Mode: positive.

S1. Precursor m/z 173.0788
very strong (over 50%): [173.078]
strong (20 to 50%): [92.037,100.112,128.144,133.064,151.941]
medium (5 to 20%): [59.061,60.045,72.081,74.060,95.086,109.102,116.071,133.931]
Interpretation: Ion formula probably C6H14NaO4+. Another ion of the same compound would help confirm this. Much of the strong signal is not assigned to this ion. RT 8.3 min.

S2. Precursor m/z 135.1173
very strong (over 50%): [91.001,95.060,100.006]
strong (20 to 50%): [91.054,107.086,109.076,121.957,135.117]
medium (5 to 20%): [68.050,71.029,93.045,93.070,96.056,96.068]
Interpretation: Composition C10H15+; not identified further. A better scan would help confirm this. Much of the strong signal is not assigned to this ion. RT 8.3 min.

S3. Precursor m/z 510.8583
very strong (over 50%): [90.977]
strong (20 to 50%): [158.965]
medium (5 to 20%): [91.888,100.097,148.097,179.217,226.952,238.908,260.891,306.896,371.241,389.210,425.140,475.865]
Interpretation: Likely inorganic or metal-containing ion. RT 8.3 min.

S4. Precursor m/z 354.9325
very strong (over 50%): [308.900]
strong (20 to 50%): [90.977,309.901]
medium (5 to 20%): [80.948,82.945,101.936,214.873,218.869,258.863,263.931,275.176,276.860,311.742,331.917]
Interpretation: Likely inorganic or metal-containing ion. RT 8.3 min.

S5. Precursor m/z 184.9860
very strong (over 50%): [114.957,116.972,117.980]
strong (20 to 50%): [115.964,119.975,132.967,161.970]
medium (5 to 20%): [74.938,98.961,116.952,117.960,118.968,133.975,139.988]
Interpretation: Likely inorganic or metal-containing ion. RT 8.3 min.

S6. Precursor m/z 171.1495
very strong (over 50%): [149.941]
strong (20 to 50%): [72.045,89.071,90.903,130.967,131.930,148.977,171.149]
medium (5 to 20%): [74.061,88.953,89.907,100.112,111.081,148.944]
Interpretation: Ion formula probably C9H19N2O+. Much of the strong signal is not assigned to this ion. RT 8.3 min.

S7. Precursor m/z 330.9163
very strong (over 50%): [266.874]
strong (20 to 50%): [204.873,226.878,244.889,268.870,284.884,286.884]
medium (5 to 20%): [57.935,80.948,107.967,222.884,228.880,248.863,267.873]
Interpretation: Likely inorganic or metal-containing ion. RT 8.4 min.

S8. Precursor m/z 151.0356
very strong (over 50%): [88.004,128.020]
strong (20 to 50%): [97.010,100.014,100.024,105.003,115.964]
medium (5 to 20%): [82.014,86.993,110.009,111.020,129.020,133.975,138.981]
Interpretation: Probably not a sample metabolite as such: magnesium adduct ion, MgC5H7N2O2+. A better scan would help confirm this. RT 8.4 min.

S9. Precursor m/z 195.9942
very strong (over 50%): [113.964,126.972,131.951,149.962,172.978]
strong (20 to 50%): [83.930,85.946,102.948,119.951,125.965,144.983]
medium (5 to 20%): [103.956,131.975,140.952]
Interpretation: Likely inorganic or metal-containing ion. RT 8.4 min.

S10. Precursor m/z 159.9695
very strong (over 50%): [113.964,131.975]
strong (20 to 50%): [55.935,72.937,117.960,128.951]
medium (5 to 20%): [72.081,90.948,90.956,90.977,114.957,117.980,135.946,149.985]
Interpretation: Likely inorganic or metal-containing ion. RT 8.4 min.

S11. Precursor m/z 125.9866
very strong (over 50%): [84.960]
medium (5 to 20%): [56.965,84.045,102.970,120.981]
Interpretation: Probably not a sample metabolite as such: calcium adduct ion, CaC3H4NO2+. RT 8.4 min.

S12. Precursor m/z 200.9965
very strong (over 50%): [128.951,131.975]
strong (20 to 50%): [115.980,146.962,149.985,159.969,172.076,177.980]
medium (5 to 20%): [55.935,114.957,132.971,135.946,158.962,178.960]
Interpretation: Likely inorganic or metal-containing ion. RT 8.4 min.

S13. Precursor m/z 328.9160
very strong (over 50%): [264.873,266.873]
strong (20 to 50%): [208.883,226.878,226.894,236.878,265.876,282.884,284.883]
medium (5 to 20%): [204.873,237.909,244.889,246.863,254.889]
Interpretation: Likely inorganic or metal-containing ion. RT 8.4 min.

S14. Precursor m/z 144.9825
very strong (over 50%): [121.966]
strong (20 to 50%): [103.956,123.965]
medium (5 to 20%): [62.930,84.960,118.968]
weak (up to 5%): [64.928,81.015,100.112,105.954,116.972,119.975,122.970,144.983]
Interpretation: Likely inorganic or metal-containing ion. RT 8.4 min.

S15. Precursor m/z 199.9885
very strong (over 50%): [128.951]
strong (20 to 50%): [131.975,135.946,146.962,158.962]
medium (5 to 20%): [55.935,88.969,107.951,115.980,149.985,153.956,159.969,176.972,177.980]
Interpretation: Likely inorganic or metal-containing ion. RT 8.4 min.

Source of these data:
Acquired on: Q Exactive
Run type: blank
Project: IBD Stool Samples Metabolomics
